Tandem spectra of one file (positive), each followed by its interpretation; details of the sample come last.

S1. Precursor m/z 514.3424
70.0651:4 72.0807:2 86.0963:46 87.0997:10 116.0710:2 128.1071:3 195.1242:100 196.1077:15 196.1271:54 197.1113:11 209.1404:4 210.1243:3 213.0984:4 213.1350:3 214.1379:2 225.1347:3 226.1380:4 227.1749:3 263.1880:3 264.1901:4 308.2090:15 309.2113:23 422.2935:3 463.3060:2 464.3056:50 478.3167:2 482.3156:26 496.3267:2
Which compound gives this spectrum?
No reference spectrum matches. Formula: undetermined. Losses from the precursor: CH4O to 482.3156. Low-mass fragments fit 86.0963 C5H12N+. tR 278 s.

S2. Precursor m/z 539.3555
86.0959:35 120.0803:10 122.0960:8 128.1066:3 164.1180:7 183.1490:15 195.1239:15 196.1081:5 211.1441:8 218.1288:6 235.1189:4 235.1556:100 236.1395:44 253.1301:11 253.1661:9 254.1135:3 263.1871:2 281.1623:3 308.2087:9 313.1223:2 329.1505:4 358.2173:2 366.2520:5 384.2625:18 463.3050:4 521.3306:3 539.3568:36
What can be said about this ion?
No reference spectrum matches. Formula: undetermined. Low-mass fragments fit 164.1180 C9H14N3+, 122.0960 C8H12N+, 120.0803 C8H10N+, 86.0959 C5H12N+. tR 293 s.

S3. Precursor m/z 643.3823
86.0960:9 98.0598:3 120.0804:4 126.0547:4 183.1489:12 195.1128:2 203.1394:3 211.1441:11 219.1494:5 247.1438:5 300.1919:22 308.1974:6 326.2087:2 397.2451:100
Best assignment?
Tentative composition C33H51N6O7+. This ion alone may not settle the call. Estimated probability 0.62. tR 289 s.
Fragment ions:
86.0960: C5H12N+
120.0804: C8H10N+
126.0547: C6H8NO2+
183.1489: C10H19N2O+
211.1441: C11H19N2O2+
219.1494: C13H19N2O+
247.1438: C14H19N2O2+
300.1919: C14H26N3O4+
308.1974: C16H26N3O3+
397.2451: C19H33N4O5+

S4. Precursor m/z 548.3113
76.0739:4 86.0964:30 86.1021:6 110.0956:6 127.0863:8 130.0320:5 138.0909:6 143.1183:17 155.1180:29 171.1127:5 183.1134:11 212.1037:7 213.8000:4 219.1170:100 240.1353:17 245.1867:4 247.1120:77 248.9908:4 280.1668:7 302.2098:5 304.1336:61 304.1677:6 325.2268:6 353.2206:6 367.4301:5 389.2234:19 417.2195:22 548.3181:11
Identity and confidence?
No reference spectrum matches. Formula: undetermined. Low-mass fragments fit 171.1127 C8H15N2O2+, 155.1180 C8H15N2O+, 143.1183 C7H15N2O+, 86.0964 C5H12N+. tR 279 s.

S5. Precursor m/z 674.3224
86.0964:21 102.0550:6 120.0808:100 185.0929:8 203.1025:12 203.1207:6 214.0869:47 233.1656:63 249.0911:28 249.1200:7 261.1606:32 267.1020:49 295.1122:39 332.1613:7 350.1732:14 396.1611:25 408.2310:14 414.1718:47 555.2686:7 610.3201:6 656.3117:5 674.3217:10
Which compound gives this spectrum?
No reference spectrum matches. Formula: undetermined. Low-mass fragments fit 120.0808 C8H10N+, 102.0550 C4H8NO2+, 86.0964 C5H12N+. tR 306 s.

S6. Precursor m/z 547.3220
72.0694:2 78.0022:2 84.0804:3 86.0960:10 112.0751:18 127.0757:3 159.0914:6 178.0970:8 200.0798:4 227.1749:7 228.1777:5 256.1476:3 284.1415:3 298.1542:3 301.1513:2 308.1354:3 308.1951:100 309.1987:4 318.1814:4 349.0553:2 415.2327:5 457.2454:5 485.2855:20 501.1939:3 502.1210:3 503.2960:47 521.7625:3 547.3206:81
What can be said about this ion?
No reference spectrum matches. Formula: undetermined. Low-mass fragments fit 159.0914 C10H11N2+, 86.0960 C5H12N+. tR 308 s.

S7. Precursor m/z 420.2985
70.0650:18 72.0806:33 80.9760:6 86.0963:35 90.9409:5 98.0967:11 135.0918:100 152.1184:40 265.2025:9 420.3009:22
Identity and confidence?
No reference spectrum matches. Formula candidates: C22H38N5O3+ (89% of fragment height). Low-mass fragments fit 152.1184 C8H14N3+, 135.0918 C8H11N2+, 98.0967 C6H12N+, 86.0963 C5H12N+, 72.0806 C4H10N+, 70.0650 C4H8N+. tR 303 s.

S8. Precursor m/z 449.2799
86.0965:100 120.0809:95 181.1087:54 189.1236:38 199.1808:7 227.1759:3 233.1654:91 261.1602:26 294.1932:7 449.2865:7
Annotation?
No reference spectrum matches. Formula: undetermined. Low-mass fragments fit 120.0809 C8H10N+, 86.0965 C5H12N+. tR 293 s.

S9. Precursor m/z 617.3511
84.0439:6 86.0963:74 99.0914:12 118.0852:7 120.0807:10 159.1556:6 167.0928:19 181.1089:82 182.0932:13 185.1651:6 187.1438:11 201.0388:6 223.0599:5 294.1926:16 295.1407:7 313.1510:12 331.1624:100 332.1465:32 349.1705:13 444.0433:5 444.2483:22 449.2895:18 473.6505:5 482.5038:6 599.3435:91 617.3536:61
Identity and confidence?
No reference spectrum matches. Formula: undetermined. Low-mass fragments fit 167.0928 C7H11N4O+, 120.0807 C8H10N+, 99.0914 C5H11N2+, 86.0963 C5H12N+, 84.0439 C4H6NO+. tR 274 s.

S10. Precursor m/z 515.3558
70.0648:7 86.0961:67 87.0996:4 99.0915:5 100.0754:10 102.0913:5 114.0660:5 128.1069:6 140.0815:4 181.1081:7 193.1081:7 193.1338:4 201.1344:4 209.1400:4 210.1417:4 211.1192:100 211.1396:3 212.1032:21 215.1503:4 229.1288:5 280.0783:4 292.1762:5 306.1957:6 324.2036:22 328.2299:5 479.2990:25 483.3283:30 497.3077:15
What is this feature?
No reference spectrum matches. Formula: undetermined. Losses from the precursor: CH4O to 483.3283. Low-mass fragments fit 128.1069 C7H14NO+, 99.0915 C5H11N2+, 86.0961 C5H12N+, 70.0648 C4H8N+. tR 288 s.

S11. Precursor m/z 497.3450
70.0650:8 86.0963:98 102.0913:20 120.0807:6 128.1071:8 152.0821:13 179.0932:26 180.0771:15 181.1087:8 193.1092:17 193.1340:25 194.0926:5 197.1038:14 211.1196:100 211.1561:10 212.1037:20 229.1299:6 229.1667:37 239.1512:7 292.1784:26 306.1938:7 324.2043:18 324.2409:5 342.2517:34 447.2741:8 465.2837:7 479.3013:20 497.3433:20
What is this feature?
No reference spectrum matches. Formula: undetermined. Low-mass fragments fit 152.0821 C7H10N3O+, 128.1071 C7H14NO+, 120.0807 C8H10N+, 102.0913 C5H12NO+, 86.0963 C5H12N+, 70.0650 C4H8N+. tR 291 s.

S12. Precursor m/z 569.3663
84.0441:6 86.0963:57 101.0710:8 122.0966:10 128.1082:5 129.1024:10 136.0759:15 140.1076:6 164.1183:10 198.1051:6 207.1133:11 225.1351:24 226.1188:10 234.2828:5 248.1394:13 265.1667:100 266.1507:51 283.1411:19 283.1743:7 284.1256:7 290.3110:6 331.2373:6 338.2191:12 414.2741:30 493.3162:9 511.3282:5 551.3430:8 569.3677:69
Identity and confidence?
Likely formula C27H48N6O7 ([M+H]+, ion C27H49N6O7+). This scan alone may not settle the call. Estimated probability 0.73. tR 273 s.
Fragment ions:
84.0441: C4H6NO+
86.0963: C5H12N+
101.0710: C4H9N2O+
122.0966: C8H12N+
129.1024: C6H13N2O+
136.0759: C8H10NO+
140.1076: C8H14NO+
164.1183: C9H14N3+
207.1133: C11H15N2O2+
225.1351: C10H17N4O2+
226.1188: C10H16N3O3+
248.1394: C13H18N3O2+
265.1667: C13H21N4O2+
266.1507: C13H20N3O3+
283.1743: C12H27O7+
331.2373: C20H31N2O2+
338.2191: C16H28N5O3+
414.2741: C24H36N3O3+
569.3677: C27H49N6O7+ precursor

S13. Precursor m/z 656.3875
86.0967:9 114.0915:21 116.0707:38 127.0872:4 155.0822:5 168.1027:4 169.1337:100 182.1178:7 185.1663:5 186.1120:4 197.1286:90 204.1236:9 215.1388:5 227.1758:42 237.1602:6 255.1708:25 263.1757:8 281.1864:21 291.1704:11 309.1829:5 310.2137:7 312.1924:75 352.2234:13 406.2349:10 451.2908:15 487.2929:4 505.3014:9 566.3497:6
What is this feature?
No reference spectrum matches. Formula candidates: C31H54N5O10+ (100% of fragment height). Low-mass fragments fit 169.1337 C9H17N2O+, 116.0707 C5H10NO2+, 114.0915 C6H12NO+, 86.0967 C5H12N+. tR 315 s.

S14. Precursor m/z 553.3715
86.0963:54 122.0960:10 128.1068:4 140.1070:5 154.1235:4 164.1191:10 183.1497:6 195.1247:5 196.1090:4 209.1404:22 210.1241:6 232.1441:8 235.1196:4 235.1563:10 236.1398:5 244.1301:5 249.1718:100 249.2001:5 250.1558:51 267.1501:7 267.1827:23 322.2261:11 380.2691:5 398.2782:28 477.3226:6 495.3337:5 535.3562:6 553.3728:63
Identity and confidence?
Tentative composition C27H49N6O6+. This ion alone may not settle the call. Estimated probability 0.76. tR 314 s.
Fragment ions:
86.0963: C5H12N+
122.0960: C8H12N+
128.1068: C7H14NO+
140.1070: C8H14NO+
154.1235: C9H16NO+
164.1191: C9H14N3+
183.1497: C10H19N2O+
195.1247: C9H15N4O+
196.1090: C9H14N3O2+
209.1404: C10H17N4O+
210.1241: C10H16N3O2+
232.1441: C13H18N3O+
235.1196: C11H15N4O2+
235.1563: C12H19N4O+
236.1398: C12H18N3O2+
244.1301: C10H18N3O4+
249.1718: C13H21N4O+
250.1558: C13H20N3O2+
267.1501: C17H19N2O+
322.2261: C18H30N2O3+•
380.2691: C24H34N3O+
398.2782: C21H38N2O5+•
553.3728: C27H49N6O6+ precursor

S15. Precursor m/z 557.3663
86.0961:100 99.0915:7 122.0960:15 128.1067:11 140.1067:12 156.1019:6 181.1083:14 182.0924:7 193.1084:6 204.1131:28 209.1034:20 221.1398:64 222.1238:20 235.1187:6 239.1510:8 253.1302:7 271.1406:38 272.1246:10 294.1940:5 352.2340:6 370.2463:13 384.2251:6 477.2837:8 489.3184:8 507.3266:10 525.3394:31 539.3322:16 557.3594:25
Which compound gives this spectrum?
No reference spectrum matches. Formula candidates: C26H49N6O7+ (96% of fragment height). Losses from the precursor: CH4O to 525.3394. Low-mass fragments fit 156.1019 C8H14NO2+, 122.0960 C8H12N+, 99.0915 C5H11N2+, 86.0961 C5H12N+. tR 282 s.

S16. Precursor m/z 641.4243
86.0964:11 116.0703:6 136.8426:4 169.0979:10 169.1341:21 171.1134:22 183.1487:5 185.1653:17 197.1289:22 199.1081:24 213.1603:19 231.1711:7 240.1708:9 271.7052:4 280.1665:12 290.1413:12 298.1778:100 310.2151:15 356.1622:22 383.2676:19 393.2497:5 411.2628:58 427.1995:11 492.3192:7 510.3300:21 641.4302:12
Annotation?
Tentative composition C31H57N6O8+. Estimated probability 0.60. tR 315 s.
Fragment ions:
86.0964: C5H12N+
116.0703: C5H10NO2+
169.0979: C8H13N2O2+
169.1341: C9H17N2O+
171.1134: C8H15N2O2+
183.1487: C10H19N2O+
185.1653: C10H21N2O+
197.1289: C10H17N2O2+
199.1081: C9H15N2O3+
213.1603: C11H21N2O2+
231.1711: C11H23N2O3+
240.1708: C12H22N3O2+
280.1665: C14H22N3O3+
383.2676: C21H37NO5+•
411.2628: C22H37NO6+•
492.3192: C25H42N5O5+
641.4302: C31H57N6O8+ precursor

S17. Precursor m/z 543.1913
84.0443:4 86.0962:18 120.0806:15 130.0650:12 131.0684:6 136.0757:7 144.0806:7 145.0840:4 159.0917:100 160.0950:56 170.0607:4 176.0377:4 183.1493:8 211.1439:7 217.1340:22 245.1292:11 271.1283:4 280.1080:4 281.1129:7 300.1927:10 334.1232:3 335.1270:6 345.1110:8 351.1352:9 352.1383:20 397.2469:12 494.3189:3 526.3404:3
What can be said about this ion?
Likely formula C26H30N4O7S ([M+H]+, ion C26H31N4O7S+). Class: Polypeptides. This scan alone may not settle the call. Estimated probability 0.91. tR 277 s.
Fragment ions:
86.0962: C5H12N+
120.0806: C8H10N+
130.0650: C9H8N+
136.0757: C8H10NO+
144.0806: C10H10N+
159.0917: C10H11N2+
176.0377: C6H10NO3S+
183.1493: C10H19N2O+
211.1439: C11H19N2O2+
217.1340: C13H17N2O+
245.1292: C14H17N2O2+
280.1080: C16H14N3O2+
281.1129: C13H17N2O5+
351.1352: C20H19N2O4+
352.1383: C17H22NO7+
Ranked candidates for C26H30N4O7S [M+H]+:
CS(=O)CCC(NC=O)C(=O)NC(Cc1c[nH]c2ccccc12)C(=O)NC(Cc1ccc(O)cc1)C(=O)O (in silico), p=14%
other, p=86%

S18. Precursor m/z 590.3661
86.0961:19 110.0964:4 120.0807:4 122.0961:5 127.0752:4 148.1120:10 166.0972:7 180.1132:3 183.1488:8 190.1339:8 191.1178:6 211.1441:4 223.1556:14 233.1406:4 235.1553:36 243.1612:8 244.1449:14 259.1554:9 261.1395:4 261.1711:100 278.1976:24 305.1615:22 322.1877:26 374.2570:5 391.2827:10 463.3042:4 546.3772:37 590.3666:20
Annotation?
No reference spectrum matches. Formula: undetermined. Low-mass fragments fit 166.0972 C8H12N3O+, 148.1120 C10H14N+, 86.0961 C5H12N+. tR 298 s.

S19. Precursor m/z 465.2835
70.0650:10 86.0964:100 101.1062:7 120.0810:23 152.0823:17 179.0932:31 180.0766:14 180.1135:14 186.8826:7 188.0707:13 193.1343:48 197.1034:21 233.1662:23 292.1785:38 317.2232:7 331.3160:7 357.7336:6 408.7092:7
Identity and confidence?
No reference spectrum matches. Formula: undetermined. Low-mass fragments fit 120.0810 C8H10N+, 86.0964 C5H12N+, 70.0650 C4H8N+. tR 320 s.

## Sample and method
Organism or sample type: Burkholderia
Mass spectrometer: Orbitrap ID-X
Medium: M20
Extract: butanol
Method: Orbitrap ID-X LC-MS/MS
Data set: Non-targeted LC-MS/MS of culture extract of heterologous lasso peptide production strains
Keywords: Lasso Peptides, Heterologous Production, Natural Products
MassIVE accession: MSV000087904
